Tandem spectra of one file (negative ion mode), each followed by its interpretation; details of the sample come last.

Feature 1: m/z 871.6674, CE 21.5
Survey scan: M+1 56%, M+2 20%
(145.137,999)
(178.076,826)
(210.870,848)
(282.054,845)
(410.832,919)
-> Tentative composition C53H91O9-. This scan alone may not settle the call. Some main peaks are unassigned, so the spectrum may be mixed. Eluted at 24.7 min.

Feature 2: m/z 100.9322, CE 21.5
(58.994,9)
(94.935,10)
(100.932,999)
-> Reads as inorganic or metal-containing ion. This scan alone may not settle the call. Eluted at 24.6 min.

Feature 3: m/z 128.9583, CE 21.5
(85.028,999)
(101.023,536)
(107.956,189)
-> Reads as inorganic or metal-containing ion. This scan alone may not settle the call. The spectrum may be mixed. Eluted at 24.7 min.

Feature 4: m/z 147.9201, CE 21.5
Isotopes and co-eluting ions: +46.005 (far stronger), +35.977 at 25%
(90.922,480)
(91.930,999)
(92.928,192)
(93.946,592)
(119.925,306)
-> Reads as inorganic or metal-containing ion. Eluted at 24.7 min.

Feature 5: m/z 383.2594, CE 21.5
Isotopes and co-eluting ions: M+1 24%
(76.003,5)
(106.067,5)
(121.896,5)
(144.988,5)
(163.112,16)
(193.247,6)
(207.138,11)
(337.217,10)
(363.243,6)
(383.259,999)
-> Tentative composition C25H35O3-. Eluted at 24.6 min.

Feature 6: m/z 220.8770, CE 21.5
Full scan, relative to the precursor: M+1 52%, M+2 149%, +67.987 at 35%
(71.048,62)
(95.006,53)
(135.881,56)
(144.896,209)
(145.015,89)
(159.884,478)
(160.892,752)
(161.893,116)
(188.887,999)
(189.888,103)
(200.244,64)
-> Reads as inorganic or metal-containing ion. Eluted at 24.9 min.

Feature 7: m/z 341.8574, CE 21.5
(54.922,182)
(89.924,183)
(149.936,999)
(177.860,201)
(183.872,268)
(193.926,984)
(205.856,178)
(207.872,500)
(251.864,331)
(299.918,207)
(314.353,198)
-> Reads as inorganic or metal-containing ion. This scan alone may not settle the call. Eluted at 24.6 min.

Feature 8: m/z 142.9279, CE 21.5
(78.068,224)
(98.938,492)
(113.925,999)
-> Reads as inorganic or metal-containing ion. This scan alone may not settle the call. The spectrum may be mixed. Eluted at 24.9 min.

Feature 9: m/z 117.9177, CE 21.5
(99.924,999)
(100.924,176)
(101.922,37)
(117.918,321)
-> Reads as inorganic or metal-containing ion. This scan alone may not settle the call. The spectrum may be mixed. Eluted at 24.9 min.

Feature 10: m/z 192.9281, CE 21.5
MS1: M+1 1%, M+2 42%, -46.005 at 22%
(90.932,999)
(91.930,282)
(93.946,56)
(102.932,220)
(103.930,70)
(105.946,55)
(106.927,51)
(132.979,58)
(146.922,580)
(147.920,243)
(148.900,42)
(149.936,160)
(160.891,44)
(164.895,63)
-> Reads as inorganic or metal-containing ion. Eluted at 24.9 min.

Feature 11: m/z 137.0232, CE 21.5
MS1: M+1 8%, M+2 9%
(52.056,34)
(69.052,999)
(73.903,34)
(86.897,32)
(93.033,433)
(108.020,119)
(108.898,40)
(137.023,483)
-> Reads as inorganic or metal-containing ion. This scan alone may not settle the call. Eluted at 24.6 min.

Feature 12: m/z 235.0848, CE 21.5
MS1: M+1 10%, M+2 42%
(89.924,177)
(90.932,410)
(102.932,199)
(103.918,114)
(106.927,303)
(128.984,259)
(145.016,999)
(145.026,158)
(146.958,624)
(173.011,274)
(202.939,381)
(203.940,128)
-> Reads as inorganic or metal-containing ion. This scan alone may not settle the call. Eluted at 24.6 min.

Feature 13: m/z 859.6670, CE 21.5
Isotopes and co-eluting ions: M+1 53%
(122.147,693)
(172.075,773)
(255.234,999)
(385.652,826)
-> Tentative composition C52H91O9-. This scan alone may not settle the call. Eluted at 24.7 min.
Annotated peaks: m/z 255.234 C16H31O2-
Candidates for C51H90O7 [M+HCOO]-, with the chance of each: Sitoindoside I, CCCCCCCCCCCCCCCC(=O)OCC1OC(OC2CCC3(C)C(=CCC4C3CCC3(C)C(C(C)CCC(CC)C(C)C)CCC43)C2)C(O)C(O)C1O 0.30 | none of these 0.70

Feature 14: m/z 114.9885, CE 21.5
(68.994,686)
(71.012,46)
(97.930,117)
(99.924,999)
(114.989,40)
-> Reads as inorganic or metal-containing ion. This scan alone may not settle the call. The spectrum may be mixed. Eluted at 24.9 min.

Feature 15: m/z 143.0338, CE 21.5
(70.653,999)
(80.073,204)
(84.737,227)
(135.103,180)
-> Reads as inorganic or metal-containing ion. This scan alone may not settle the call. The spectrum may be mixed. Eluted at 24.7 min.

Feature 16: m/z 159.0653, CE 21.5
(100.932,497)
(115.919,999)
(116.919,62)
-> Reads as inorganic or metal-containing ion. The spectrum may be mixed. Eluted at 24.6 min.

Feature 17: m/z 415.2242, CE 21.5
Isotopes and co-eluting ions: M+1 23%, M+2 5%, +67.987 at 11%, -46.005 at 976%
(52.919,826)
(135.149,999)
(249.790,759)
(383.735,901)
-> Tentative composition C23H31N2O5-. Some main peaks are unassigned, so the spectrum may be mixed. Eluted at 24.9 min.

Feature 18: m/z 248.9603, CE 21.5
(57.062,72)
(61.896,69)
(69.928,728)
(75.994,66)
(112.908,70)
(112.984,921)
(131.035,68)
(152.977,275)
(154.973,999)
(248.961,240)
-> Reads as inorganic or metal-containing ion. Eluted at 24.6 min.

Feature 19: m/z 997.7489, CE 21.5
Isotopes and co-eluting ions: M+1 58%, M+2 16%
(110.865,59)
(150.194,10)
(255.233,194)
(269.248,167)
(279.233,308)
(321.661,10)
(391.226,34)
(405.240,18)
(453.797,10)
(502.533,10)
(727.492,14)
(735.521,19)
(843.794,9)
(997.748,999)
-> C57H106O11P-; most likely C57H107O11P as [M-H]-. No structure assigned. Eluted at 24.6 min.
Annotated peaks: m/z 997.748 C57H106O11P- precursor | m/z 727.492 C40H72O9P- | m/z 391.226 C19H36O6P- | m/z 279.233 C18H31O2- | m/z 269.248 C17H33O2- | m/z 255.233 C16H31O2-
Candidates for C57H107O11P [M-H]-, with the chance of each: CCCCCC=CCC=CCCCCCCCC(=O)OC(COC(=O)CCCCCCCCCCCCCCC)COP(=O)(O)OCC(O)COC(=O)CCCCCCCCCCCCCCCC (in silico) 0.12 | CCCCCC=CCC=CCCCCCCCC(=O)OC(COC(=O)CCCCCCCCCCCCCCCC)COP(=O)(O)OCC(O)COC(=O)CCCCCCCCCCCCCCC (in silico) 0.05 | CCCCCC=CCC=CCCCCCCCC(=O)OC(COC(=O)CCCCCCCCCCCCCCCC)COP(=O)(O)OCC(CO)OC(=O)CCCCCCCCCCCCCCC (in silico) 0.03 | none of these 0.80

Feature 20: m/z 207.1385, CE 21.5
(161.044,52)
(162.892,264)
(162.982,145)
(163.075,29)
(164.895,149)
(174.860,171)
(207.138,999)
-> Reads as inorganic or metal-containing ion. The spectrum may be mixed. Eluted at 24.7 min.

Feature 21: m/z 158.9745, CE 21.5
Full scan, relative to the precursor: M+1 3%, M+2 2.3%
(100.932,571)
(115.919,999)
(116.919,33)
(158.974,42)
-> Reads as inorganic or metal-containing ion. Eluted at 24.9 min.

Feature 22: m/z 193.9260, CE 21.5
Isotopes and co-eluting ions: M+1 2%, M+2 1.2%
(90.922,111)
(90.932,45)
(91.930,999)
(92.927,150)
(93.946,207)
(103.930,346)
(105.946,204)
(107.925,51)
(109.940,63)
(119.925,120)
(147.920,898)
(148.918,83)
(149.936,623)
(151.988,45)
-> Reads as inorganic or metal-containing ion. Eluted at 24.7 min.

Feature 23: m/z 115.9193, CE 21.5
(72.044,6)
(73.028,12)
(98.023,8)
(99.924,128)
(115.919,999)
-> Reads as inorganic or metal-containing ion. Eluted at 24.8 min.

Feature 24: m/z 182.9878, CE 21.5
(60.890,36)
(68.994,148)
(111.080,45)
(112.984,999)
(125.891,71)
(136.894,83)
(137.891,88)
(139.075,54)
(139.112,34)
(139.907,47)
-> Reads as inorganic or metal-containing ion. The spectrum may be mixed. Eluted at 24.6 min.

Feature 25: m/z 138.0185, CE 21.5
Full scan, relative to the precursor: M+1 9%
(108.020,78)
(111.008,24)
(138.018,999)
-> Reads as inorganic or metal-containing ion. This scan alone may not settle the call. Eluted at 24.6 min.

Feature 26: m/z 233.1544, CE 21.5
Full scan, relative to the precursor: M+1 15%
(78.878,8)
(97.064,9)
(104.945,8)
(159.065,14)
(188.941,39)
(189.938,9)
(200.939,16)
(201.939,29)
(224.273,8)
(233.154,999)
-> Reads as inorganic or metal-containing ion. This scan alone may not settle the call. Eluted at 24.7 min.

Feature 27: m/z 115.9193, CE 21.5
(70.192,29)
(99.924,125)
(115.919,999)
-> Reads as inorganic or metal-containing ion. This scan alone may not settle the call. Eluted at 24.7 min.

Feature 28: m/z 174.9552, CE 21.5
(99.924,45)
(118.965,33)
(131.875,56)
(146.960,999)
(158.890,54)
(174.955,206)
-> Reads as inorganic or metal-containing ion. Eluted at 24.9 min.

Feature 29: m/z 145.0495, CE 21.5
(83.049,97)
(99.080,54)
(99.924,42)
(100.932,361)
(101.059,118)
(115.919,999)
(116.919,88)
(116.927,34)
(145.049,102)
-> Reads as inorganic or metal-containing ion. The spectrum may be mixed. Eluted at 24.9 min.

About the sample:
Source: Solanum lycopersicum
Mass spectrometer: Thermo Q Exactive Plus Orbitrap
Preparation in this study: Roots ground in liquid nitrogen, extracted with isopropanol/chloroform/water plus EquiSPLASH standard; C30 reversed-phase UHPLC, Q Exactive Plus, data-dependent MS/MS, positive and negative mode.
Sample: treatment: hypoxia (48 h waterlogging); strain: Moneymaker; method: C30 reversed phase, negative mode; extract: isopropanol/chloroform/methanol lipid extraction; material: roots
Project: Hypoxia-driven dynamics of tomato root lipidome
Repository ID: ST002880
